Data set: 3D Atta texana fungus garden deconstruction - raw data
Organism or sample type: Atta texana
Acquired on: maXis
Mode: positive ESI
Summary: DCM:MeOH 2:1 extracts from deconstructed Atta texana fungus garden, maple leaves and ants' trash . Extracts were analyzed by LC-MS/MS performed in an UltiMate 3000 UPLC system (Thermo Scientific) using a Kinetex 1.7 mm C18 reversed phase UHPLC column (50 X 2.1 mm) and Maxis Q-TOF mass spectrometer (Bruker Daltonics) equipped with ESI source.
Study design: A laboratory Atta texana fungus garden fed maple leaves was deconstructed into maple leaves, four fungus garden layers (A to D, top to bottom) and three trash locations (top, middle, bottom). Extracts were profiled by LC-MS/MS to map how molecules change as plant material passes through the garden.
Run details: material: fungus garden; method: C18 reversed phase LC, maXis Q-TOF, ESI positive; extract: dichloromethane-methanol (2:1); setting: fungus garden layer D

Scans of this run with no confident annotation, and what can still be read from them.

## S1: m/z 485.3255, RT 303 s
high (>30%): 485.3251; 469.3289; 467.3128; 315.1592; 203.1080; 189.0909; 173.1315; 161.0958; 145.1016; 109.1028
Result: The ion is C30H45O5+.

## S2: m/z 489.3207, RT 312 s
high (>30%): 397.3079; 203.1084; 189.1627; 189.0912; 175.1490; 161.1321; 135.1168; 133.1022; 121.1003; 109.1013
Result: Ion formula probably C29H45O6+. This scan alone may not settle the call.
Peak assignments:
  397.3079 = C27H41O2+ (loss of C2H4O4)
  189.1627 = C14H21+
  189.0912 = C12H13O2+
  161.1321 = C12H17+
  109.1013 = C8H13+

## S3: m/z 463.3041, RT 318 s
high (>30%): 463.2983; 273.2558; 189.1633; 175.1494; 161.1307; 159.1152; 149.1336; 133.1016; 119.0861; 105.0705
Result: Ion formula probably C27H43O6+.

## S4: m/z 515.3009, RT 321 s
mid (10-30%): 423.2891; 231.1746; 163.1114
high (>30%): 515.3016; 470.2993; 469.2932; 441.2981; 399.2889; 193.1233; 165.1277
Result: Likely formula C30H42O7 ([M+H]+, ion C30H43O7+).
Peak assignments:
  515.3016 = C30H43O7+ precursor
  469.2932 = C29H41O5+ (loss of CH2O2)
  441.2981 = C28H41O4+ (loss of C2H2O3)
  423.2891 = C28H39O3+ (loss of C2H4O4)
  399.2889 = C26H39O3+ (loss of C4H4O4)
  231.1746 = C16H23O+
  165.1277 = C11H17O+
  163.1114 = C11H15O+

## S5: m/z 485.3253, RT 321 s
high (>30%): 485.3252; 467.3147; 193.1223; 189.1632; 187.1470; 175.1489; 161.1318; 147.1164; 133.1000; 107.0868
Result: Likely formula C30H44O5 ([M+H]+, ion C30H45O5+).
Peak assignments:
  485.3252 = C30H45O5+ precursor
  467.3147 = C30H43O4+ (loss of H2O)
  193.1223 = C12H17O2+
  189.1632 = C14H21+
  187.1470 = C14H19+
  175.1489 = C13H19+
  161.1318 = C12H17+

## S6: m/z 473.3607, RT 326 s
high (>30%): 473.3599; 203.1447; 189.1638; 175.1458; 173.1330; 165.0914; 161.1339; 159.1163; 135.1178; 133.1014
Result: The ion is C30H49O4+. This scan alone may not settle the call.

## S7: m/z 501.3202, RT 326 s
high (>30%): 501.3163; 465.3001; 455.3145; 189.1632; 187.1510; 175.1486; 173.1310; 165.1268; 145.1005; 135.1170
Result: Precursor loses 2 H2O to 465.3001, CH2O2 to 455.3145.

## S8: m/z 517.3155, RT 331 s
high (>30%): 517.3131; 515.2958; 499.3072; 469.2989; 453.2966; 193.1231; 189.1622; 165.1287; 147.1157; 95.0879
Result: The ion is C30H45O7+.

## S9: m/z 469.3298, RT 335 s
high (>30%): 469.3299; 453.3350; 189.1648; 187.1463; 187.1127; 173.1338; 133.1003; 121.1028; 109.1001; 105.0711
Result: The ion is C30H45O4+.

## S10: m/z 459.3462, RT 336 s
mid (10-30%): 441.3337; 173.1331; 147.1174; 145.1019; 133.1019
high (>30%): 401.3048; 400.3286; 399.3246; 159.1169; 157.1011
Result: Likely formula C29H46O4 ([M+H]+, ion C29H47O4+).
Peak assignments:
  441.3337 = C29H45O3+ (loss of H2O)
  401.3048 = C26H41O3+ (loss of C3H6O)
  399.3246 = C27H43O2+ (loss of C2H4O2)
  173.1331 = C13H17+
  159.1169 = C12H15+
  157.1011 = C12H13+

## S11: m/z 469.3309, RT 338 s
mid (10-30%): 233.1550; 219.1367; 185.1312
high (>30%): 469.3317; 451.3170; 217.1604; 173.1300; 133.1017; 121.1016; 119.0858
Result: The ion is C30H45O4+.

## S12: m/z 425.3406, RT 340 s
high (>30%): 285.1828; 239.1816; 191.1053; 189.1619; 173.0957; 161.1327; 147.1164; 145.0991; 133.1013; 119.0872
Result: The ion is C29H45O2+.

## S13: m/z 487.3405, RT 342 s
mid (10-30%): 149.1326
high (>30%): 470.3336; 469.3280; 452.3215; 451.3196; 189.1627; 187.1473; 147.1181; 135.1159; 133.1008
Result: Likely formula C30H46O5 ([M+H]+, ion C30H47O5+).
Peak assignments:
  451.3196 = C30H43O3+ (loss of 2 H2O)
  189.1627 = C14H21+
  187.1473 = C14H19+
  149.1326 = C11H17+

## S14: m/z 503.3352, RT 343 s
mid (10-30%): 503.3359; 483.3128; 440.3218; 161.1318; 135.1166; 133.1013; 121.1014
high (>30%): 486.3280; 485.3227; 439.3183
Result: The ion is C30H47O6+.

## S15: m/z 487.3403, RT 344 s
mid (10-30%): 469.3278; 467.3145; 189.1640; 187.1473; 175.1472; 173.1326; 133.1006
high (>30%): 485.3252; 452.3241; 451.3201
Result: Likely formula C30H46O5 ([M+H]+, ion C30H47O5+).
Peak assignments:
  451.3201 = C30H43O3+ (loss of 2 H2O)
  189.1640 = C14H21+
  187.1473 = C14H19+
  175.1472 = C13H19+
  173.1326 = C13H17+

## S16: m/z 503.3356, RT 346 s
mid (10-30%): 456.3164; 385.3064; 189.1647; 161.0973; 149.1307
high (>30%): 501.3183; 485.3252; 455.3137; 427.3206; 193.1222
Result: The ion is C30H47O6+. This scan alone may not settle the call.
Peak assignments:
  485.3252 = C30H45O5+ (loss of H2O)
  455.3137 = C29H43O4+ (loss of CH4O2)
  427.3206 = C28H43O3+ (loss of C2H4O3)
  193.1222 = C12H17O2+

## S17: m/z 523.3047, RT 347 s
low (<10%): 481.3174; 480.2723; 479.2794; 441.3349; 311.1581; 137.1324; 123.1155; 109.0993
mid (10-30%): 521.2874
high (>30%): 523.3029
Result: Ion formula probably C30H44NaO6+. This scan alone may not settle the call.

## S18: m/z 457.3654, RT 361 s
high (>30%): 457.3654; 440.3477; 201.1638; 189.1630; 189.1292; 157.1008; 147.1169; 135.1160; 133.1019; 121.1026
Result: Ion formula probably C30H49O3+.
Peak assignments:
  457.3654 = C30H49O3+ precursor
  201.1638 = C15H21+
  189.1630 = C14H21+
  157.1008 = C12H13+

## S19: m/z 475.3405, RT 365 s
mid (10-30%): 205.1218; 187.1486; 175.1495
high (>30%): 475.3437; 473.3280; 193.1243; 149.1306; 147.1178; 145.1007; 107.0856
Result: The ion is C29H47O5+.

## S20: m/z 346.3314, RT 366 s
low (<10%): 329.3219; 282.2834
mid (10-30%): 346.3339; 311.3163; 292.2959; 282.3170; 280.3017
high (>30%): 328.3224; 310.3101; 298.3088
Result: The ion is C20H44NO3+. This scan alone may not settle the call.
Peak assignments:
  346.3339 = C20H44NO3+ precursor
  328.3224 = C20H42NO2+ (loss of H2O)
  310.3101 = C20H40NO+ (loss of 2 H2O)
  298.3088 = C19H40NO+ (loss of CH4O2)

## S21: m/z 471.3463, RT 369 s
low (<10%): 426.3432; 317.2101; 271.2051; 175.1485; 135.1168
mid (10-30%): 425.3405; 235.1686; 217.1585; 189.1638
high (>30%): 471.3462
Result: [M+H]+ of C30H46O4, probably enoxolone, CC1(C(=O)O)CCC2(C)CCC3(C)C(=CC(=O)C4C5(C)CCC(O)C(C)(C)C5CCC43C)C2C1.
Chance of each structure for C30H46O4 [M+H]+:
  enoxolone, CC1(C(=O)O)CCC2(C)CCC3(C)C(=CC(=O)C4C5(C)CCC(O)C(C)(C)C5CCC43C)C2C1: 0.87
  something else: 0.13
Peak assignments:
  471.3462 = C30H47O4+ precursor
  425.3405 = C29H45O2+ (loss of CH2O2)
  317.2101 = C20H29O3+ (loss of C10H18O)
  271.2051 = C19H27O+
  235.1686 = C15H23O2+
  217.1585 = C15H21O+
  189.1638 = C14H21+
  175.1485 = C13H19+

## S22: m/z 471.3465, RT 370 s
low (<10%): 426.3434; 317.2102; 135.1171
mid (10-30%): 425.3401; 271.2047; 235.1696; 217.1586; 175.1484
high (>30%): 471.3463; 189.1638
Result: [M+H]+ of C30H46O4, probably enoxolone, CC1(C(=O)O)CCC2(C)CCC3(C)C(=CC(=O)C4C5(C)CCC(O)C(C)(C)C5CCC43C)C2C1. Class: Prenol lipids.
Chance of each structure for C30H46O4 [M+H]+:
  enoxolone, CC1(C(=O)O)CCC2(C)CCC3(C)C(=CC(=O)C4C5(C)CCC(O)C(C)(C)C5CCC43C)C2C1: 0.87
  something else: 0.13
Peak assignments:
  471.3463 = C30H47O4+ precursor
  425.3401 = C29H45O2+ (loss of CH2O2)
  317.2102 = C20H29O3+ (loss of C10H18O)
  271.2047 = C19H27O+
  235.1696 = C15H23O2+
  217.1586 = C15H21O+
  189.1638 = C14H21+
  175.1484 = C13H19+

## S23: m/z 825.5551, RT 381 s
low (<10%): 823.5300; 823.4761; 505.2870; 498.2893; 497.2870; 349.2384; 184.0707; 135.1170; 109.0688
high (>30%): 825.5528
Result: Unassigned.

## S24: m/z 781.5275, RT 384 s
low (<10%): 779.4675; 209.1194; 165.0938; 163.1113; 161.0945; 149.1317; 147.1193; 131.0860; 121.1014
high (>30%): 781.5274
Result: Ion formula probably C38H78NaO14+. Another ion of the same compound would help confirm this.

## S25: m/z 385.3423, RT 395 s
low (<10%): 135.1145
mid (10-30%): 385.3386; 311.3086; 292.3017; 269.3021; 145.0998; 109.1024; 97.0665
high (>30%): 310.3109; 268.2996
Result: Ion formula probably C22H45N2O3+. This scan alone may not settle the call.
Peak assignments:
  385.3386 = C22H45N2O3+ precursor
  310.3109 = C20H40NO+ (loss of C2H5NO2)
  268.2996 = C18H38N+ (loss of C4H7NO3)

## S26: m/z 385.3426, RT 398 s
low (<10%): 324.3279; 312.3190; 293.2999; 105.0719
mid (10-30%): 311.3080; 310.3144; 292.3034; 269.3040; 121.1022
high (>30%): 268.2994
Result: Ion formula probably C22H45N2O3+.
Peak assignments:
  268.2994 = C18H38N+ (loss of C4H7NO3)

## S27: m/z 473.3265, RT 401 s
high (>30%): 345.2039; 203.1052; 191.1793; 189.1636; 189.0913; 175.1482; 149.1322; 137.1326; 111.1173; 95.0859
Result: Ion formula probably C29H45O5+.
Peak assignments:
  191.1793 = C14H23+
  189.1636 = C14H21+
  189.0913 = C12H13O2+
  175.1482 = C13H19+
  149.1322 = C11H17+
  137.1326 = C10H17+
  111.1173 = C8H15+
  95.0859 = C7H11+

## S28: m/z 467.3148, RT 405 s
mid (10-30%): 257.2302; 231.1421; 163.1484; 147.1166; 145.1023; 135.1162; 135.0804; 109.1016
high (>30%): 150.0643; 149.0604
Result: Ion formula probably C30H43O4+.
Peak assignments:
  163.1484 = C12H19+
  149.0604 = C9H9O2+
  135.0804 = C9H11O+
  109.1016 = C8H13+

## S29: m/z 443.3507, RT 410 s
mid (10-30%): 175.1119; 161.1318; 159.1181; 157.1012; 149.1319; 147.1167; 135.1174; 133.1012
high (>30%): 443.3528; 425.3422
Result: The ion is C29H47O3+. This scan alone may not settle the call.
Peak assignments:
  443.3528 = C29H47O3+ precursor
  425.3422 = C29H45O2+ (loss of H2O)
  175.1119 = C12H15O+
  161.1318 = C12H17+
  157.1012 = C12H13+
  149.1319 = C11H17+

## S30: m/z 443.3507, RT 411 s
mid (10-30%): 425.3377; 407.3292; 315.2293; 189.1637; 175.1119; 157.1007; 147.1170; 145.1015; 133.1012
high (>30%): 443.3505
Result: Ion formula probably C29H47O3+. This scan alone may not settle the call.
Peak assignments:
  443.3505 = C29H47O3+ precursor
  407.3292 = C29H43O+ (loss of 2 H2O)
  189.1637 = C14H21+
  175.1119 = C12H15O+
  157.1007 = C12H13+

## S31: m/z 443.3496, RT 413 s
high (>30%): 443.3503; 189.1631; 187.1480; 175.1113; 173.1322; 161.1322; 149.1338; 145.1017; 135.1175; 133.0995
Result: The ion is C29H47O3+. This scan alone may not settle the call.
Peak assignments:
  443.3503 = C29H47O3+ precursor
  189.1631 = C14H21+
  187.1480 = C14H19+
  175.1113 = C12H15O+
  173.1322 = C13H17+
  161.1322 = C12H17+

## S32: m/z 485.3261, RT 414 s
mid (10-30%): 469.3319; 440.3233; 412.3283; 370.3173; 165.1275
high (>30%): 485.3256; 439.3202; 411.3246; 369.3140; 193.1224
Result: Likely formula C30H44O5 ([M+H]+, ion C30H45O5+).
Chance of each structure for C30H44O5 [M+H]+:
  CC1(C(=O)O)CCC2(C)CCC3(C)C(=CC(=O)C4C5(C)CCCC(C)(C(=O)O)C5CCC43C)C2C1: 0.10
  C=C(C)C1CCC2(C(=O)O)CCC3(C)C(CCC4C5(C)CC(=O)OC(=O)C(C)(C)C5CCC43C)C12: 0.06
  something else: 0.84
Peak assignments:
  485.3256 = C30H45O5+ precursor
  439.3202 = C29H43O3+ (loss of CH2O2)
  411.3246 = C28H43O2+ (loss of C2H2O3)
  369.3140 = C26H41O+ (loss of C4H4O4)
  193.1224 = C12H17O2+
  165.1275 = C11H17O+

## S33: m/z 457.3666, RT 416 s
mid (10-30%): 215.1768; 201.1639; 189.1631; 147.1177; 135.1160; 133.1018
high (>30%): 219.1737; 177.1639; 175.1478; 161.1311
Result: The ion is C30H49O3+. This scan alone may not settle the call.
Peak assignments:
  219.1737 = C15H23O+
  201.1639 = C15H21+
  189.1631 = C14H21+
  177.1639 = C13H21+
  175.1478 = C13H19+

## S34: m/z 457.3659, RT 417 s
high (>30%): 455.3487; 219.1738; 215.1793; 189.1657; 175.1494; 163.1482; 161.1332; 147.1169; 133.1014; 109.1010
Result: The ion is C30H49O3+.
